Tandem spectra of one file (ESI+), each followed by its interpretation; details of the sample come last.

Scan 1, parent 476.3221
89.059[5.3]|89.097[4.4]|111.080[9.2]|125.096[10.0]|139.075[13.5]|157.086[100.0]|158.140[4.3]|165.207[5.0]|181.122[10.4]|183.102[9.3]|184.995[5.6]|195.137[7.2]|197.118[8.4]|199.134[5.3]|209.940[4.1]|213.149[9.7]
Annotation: Candidate ion formulas, none certain: C24H46NO8+ (83% of fragment height). Under C24H46NO8+: main product ions: 213.149 C12H21O3+, 197.118 C11H17O3+, 195.137 C12H19O2+, 183.102 C10H15O3+, 181.122 C11H17O2+, 157.086 C8H13O3+, 139.075 C8H11O2+, 125.096 C8H13O+, 111.080 C7H11O+, 89.097 C5H13O+, 89.059 C4H9O2+. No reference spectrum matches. Eluted at 448 s.

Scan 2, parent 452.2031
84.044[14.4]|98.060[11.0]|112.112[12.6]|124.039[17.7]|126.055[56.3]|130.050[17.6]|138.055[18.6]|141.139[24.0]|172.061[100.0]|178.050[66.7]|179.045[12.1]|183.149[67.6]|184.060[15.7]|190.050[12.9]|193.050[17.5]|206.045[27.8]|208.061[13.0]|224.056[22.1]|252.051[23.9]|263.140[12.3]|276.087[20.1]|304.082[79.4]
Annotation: Small ions: 141.139 C8H17N2+, 138.055 C7H8NO2+, 130.050 C5H8NO3+, 126.055 C6H8NO2+, 124.039 C6H6NO2+, 112.112 C7H14N+, 98.060 C5H8NO+, 84.044 C4H6NO+. Candidate ion formulas, none certain: C21H30N3O8+ (92% of fragment height). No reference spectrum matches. Eluted at 454 s.

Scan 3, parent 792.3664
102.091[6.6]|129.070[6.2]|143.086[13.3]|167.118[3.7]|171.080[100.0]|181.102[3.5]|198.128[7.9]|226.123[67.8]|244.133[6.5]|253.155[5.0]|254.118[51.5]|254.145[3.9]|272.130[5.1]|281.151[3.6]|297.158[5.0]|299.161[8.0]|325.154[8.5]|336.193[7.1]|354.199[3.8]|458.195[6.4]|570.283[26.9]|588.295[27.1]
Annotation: Small ions: 143.086 C11H11+, 129.070 C10H9+, 102.091 C5H12NO+. No formula scored well. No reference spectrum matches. Eluted at 456 s.

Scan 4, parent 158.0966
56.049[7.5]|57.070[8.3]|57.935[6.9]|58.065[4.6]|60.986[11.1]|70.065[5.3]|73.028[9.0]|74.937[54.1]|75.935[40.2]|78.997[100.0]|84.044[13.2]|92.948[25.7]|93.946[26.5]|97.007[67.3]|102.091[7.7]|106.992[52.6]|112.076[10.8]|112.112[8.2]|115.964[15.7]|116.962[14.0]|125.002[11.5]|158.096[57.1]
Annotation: No formula scored well. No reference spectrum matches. Eluted at 465 s.

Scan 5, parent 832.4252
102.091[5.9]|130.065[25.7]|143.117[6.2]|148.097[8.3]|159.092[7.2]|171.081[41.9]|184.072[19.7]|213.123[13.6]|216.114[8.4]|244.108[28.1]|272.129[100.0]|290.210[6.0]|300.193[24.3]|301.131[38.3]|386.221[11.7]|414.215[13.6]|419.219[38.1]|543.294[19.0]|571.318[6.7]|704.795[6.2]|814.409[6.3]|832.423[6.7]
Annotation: Small ions: 148.097 C6H14NO3+, 130.065 C9H8N+, 102.091 C5H12NO+. No formula scored well. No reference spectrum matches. Eluted at 470 s.

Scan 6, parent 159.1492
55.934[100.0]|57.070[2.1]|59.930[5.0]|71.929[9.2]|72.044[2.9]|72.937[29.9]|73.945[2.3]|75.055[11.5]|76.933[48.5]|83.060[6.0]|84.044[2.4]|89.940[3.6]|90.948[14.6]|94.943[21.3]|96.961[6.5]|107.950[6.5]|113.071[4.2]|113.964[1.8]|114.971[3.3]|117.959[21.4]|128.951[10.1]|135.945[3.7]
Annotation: Ion C8H19N2O+, likely [M+H]+ of C8H18N2O; structure open. Some main peaks are unassigned, so the spectrum may be mixed. Eluted at 479 s.

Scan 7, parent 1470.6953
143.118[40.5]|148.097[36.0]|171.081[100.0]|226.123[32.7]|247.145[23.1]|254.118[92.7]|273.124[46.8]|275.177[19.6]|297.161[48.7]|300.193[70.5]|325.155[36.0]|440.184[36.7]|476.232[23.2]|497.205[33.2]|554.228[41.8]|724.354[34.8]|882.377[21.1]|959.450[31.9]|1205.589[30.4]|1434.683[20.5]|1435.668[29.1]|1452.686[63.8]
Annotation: Mass differences fit H2O to 1452.686. Small ions: 148.097 C6H14NO3+, 143.118 C7H15N2O+. No formula scored well. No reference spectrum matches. Eluted at 483 s.

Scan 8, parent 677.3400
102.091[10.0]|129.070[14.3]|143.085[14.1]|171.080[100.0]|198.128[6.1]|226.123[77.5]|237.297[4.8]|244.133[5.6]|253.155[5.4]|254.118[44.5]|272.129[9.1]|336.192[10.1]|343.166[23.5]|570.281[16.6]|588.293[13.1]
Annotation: Small ions: 143.085 C11H11+, 129.070 C10H9+, 102.091 C5H12NO+. No formula scored well. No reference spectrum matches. Eluted at 489 s.

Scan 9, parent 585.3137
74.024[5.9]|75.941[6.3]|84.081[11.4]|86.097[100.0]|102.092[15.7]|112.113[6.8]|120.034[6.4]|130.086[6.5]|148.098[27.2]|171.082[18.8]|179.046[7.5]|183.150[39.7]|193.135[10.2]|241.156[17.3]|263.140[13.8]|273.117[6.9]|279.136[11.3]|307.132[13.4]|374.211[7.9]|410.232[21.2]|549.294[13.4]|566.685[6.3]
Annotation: Small ions: 130.086 C6H12NO2+, 102.092 C5H12NO+, 86.097 C5H12N+, 84.081 C5H10N+, 74.024 C2H4NO2+. No formula scored well. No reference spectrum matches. Eluted at 495 s.

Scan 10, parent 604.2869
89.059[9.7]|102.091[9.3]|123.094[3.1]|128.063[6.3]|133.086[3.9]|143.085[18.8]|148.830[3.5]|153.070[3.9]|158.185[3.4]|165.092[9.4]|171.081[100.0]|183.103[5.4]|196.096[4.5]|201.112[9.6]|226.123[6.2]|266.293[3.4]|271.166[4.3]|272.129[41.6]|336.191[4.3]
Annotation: Small ions: 165.092 C10H13O2+, 143.085 C11H11+, 102.091 C5H12NO+, 89.059 C4H9O2+. Candidate ion formulas, none certain: C30H42N3O10+ (83% of fragment height). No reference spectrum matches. Eluted at 495 s.

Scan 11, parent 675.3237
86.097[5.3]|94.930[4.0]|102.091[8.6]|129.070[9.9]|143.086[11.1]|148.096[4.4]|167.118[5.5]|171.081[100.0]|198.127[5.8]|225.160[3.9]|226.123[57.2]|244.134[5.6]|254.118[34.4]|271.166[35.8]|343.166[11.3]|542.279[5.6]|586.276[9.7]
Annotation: Small ions: 167.118 C9H15N2O+, 143.086 C11H11+, 129.070 C10H9+, 102.091 C5H12NO+, 86.097 C5H12N+. No formula scored well. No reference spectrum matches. Eluted at 495 s.

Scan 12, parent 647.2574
85.114[5.9]|98.916[5.8]|109.101[6.9] <C8H13+>|116.894[6.4]|118.099[5.5]|176.992[46.5] <C3H7NaO5P+>|195.003[29.7] <C3H9NaO6P+>|251.028[10.1] <C6H13NaO7P+>|256.959[32.9] <C3H8NaO8P2+>|269.039[33.2]|274.970[9.1] <C3H10NaO9P2+>|292.967[8.7]|299.259[100.0] <C18H35O3+>|330.996[41.7] <C6H14NaO10P2+>|349.006[90.1]|493.255[21.0]|599.679[7.0]|647.257[54.8] <precursor>
Annotation: Ion C24H50NaO14P2+, likely [M+Na]+ of C24H50O14P2; structure open. Eluted at 500 s.
Possible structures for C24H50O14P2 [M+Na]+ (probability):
- CCC(C)CCCCCCCCCCC(=O)OCC(O)COP(=O)(O)OCC(O)COP(=O)(O)OCC(O)CO (in silico) 7%
- CCCCCCCCCCCCCCC(=O)OCC(O)COP(=O)(O)OCC(O)COP(=O)(O)OCC(O)CO (in silico) 3%
- something else 90%

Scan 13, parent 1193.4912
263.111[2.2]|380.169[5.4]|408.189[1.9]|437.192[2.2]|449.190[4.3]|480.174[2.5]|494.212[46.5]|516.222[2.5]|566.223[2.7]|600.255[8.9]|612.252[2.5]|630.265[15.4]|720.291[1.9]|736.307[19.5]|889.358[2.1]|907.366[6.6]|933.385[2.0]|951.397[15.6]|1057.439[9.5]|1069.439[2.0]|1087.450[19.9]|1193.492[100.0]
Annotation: Tentatively CC=Cc1ccccc1C=CC(=O)NC(C(=O)NC(C)C(=O)NC(CC(=O)O)C(=O)NCC(=O)NC(C(=O)N1CCCC1C(=O)NC(C(=O)NC(Cc1c[nH]c2ccccc12)C(N)=O)C(O)c1ccc(OC)cc1)C(O)c1ccccc1)C(C)O or a related isomer (C60H70N10O15, [M+Na]+). This ion alone may not settle the call. Eluted at 504 s.

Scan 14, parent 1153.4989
171.081[100.0] <C12H11O+>|176.070[9.7] <C10H10NO2+>|244.134[10.2]|247.145[21.0] <C14H19N2O2+>|254.118[22.4] <C16H16NO2+>|256.065[8.5]|272.129[81.8] <C16H18NO3+>|273.124[55.0] <C15H17N2O3+>|297.159[10.5] <C18H21N2O2+>|301.113[8.4] <C10H21O10+>|325.154[18.8] <C19H21N2O3+>|440.181[17.2] <C23H26N3O6+>|458.197[8.7]|459.203[12.7]|476.231[15.4]|515.216[20.4]|554.225[8.6]|572.236[35.9]|615.508[8.7]|632.266[10.5]|678.271[11.9]|1136.482[13.0]
Annotation: Ion formula probably C60H69N10O14+. Eluted at 504 s.
Possible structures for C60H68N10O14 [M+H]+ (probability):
- CC=Cc1ccccc1C=CC(=O)NC(C(=O)NC(C)C(=O)NC(CC(=O)N1CC(=O)NC(C(O)c2ccccc2)C(=O)N2CCCC2C(=O)NC(C(O)c2ccc(OC)cc2)C(=O)NC(Cc2c[nH]c3ccccc23)C1=O)C(N)=O)C(C)O 16%
- something else 84%

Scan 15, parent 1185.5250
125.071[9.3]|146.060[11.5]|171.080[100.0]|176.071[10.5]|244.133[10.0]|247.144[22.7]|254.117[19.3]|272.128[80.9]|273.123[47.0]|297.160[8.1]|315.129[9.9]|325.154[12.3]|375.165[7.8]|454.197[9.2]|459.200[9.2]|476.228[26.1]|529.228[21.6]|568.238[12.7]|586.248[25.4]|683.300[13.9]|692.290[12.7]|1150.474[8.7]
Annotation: Small ions: 125.071 C6H9N2O+. No formula scored well. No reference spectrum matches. Eluted at 509 s.

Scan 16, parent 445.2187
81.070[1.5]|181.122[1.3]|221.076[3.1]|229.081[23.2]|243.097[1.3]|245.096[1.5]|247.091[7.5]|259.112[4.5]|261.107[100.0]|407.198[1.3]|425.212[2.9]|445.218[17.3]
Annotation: No formula scored well. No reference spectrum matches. Eluted at 509 s.

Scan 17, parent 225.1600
55.054[10.8] <C4H7+>|57.070[11.1] <C4H9+>|67.054[16.1] <C5H7+>|69.070[6.1] <C5H9+>|72.045[3.1]|81.070[11.6] <C6H9+>|83.013[6.1] <C4H3O2+>|83.085[5.6] <C6H11+>|84.044[11.6] <C4H6NO+>|86.060[13.1] <C4H8NO+>|86.096[2.7]|93.070[4.7] <C7H9+>|95.049[6.0] <C6H7O+>|95.085[12.3] <C7H11+>|96.044[2.9]|99.055[51.5] <C4H7N2O+>|109.101[11.4] <C8H13+>|119.087[2.8]|123.055[24.4] <C6H7N2O+>|140.047[5.2]|141.066[100.0] <C6H9N2O2+>|145.026[2.7]
Annotation: Ion C12H21N2O2+, likely [M+H]+ of C12H20N2O2; structure open. Eluted at 524 s.

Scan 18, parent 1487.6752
128.062[5.8]|143.085[10.4] <C11H11+>|146.060[7.4] <C9H8NO+>|171.081[72.4] <C12H11O+>|176.071[8.5] <C10H10NO2+>|198.127[6.3] <C14H16N+>|226.123[50.7] <C15H16NO+>|247.144[11.9] <C14H19N2O2+>|254.117[46.2] <C16H16NO2+>|273.124[25.4] <C15H17N2O3+>|299.160[5.0]|325.154[16.2] <C19H21N2O3+>|336.191[10.8] <C17H26N3O4+>|459.201[6.6]|476.230[17.7]|570.281[100.0]|588.292[5.9]|813.363[9.1]|870.385[16.1]|882.374[7.4]|976.423[16.4]|1434.620[8.6] <C74H88N11O19+>
Annotation: Ion formula C74H95N12O21+; adduct and structure open. This ion alone may not settle the call. Eluted at 531 s.

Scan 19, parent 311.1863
83.049[3.2]|87.077[1.7]|97.028[1.9]|109.028[2.2]|111.044[12.4] <C6H7O2+>|125.059[3.9]|135.044[1.9]|141.090[1.6]|153.054[16.5] <C8H9O3+>|163.112[2.5]|181.049[3.8]|181.122[6.2] <C11H17O2+>|191.106[7.4] <C12H15O2+>|209.094[2.7]|209.117[100.0] <C12H17O3+>|209.141[3.0]|237.112[38.5] <C13H17O4+>|255.123[2.8]
Annotation: Ion C17H27O5+, likely [M+H]+ of C17H26O5; structure open. Eluted at 531 s.

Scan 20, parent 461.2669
69.033[5.3] <C4H5O+>|81.070[6.0] <C6H9+>|95.086[4.6] <C7H11+>|97.101[3.3]|98.984[6.1] <H4O4P+>|107.085[7.1] <C8H11+>|109.101[3.7]|119.085[100.0] <C9H11+>|120.089[42.2]|121.102[3.5]|125.096[3.3]|133.065[4.2] <C9H9O+>|135.080[28.1] <C9H11O+>|136.084[12.0]|137.000[16.2] <C3H6O4P+>|155.010[19.5] <C3H8O5P+>|181.122[3.6]|182.126[5.3]|211.039[3.6]|311.009[3.3]|325.274[9.6] <C20H37O3+>|461.267[5.4] <precursor>
Annotation: Ion formula probably C23H42O7P+. This ion alone may not settle the call. Eluted at 534 s.

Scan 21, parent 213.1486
55.018[3.2]|55.054[21.4] <C4H7+>|57.034[3.4]|67.054[27.0] <C5H7+>|69.070[22.6] <C5H9+>|70.065[3.1]|71.049[4.4] <C4H7O+>|71.086[15.4] <C5H11+>|72.081[5.2]|79.054[21.8] <C6H7+>|81.070[100.0] <C6H9+>|83.049[13.1] <C5H7O+>|84.081[5.4]|91.055[6.2] <C7H7+>|93.070[37.5] <C7H9+>|95.086[69.1] <C7H11+>|97.065[8.3] <C6H9O+>|105.070[4.1] <C8H9+>|107.086[9.9] <C8H11+>|109.102[4.5] <C8H13+>|121.102[20.4] <C9H13+>|139.113[17.7]
Annotation: Ion C12H21O3+, likely [M+H]+ of C12H20O3; structure open. Eluted at 537 s.

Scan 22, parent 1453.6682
146.060[16.6] <C9H8NO+>|159.092[18.5] <C10H11N2+>|171.081[100.0] <C12H11O+>|176.071[27.1] <C10H10NO2+>|226.123[42.3] <C15H16NO+>|244.108[17.3] <C13H14N3O2+>|247.145[31.6] <C14H19N2O2+>|254.118[68.8] <C16H16NO2+>|273.124[61.4] <C15H17N2O3+>|297.161[31.5]|325.155[20.9] <C19H21N2O3+>|362.150[17.8] <C21H20N3O3+>|440.184[24.7]|497.207[26.2]|512.252[23.4]|554.230[19.2]|776.399[18.1]|783.372[38.7]|1164.534[16.2]|1182.546[51.6]|1417.647[31.9] <C74H89N12O17+>|1435.658[34.6] <C74H91N12O18+>
Annotation: Ion formula probably C74H93N12O19+. Likely class: Peptidomimetics. Eluted at 541 s.

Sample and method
Organism: Amycolatopsis japonicum
Mass spectrometer: Orbitrap ID-X
Preparation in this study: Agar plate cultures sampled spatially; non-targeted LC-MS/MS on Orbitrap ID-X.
Setting: agar plate
Data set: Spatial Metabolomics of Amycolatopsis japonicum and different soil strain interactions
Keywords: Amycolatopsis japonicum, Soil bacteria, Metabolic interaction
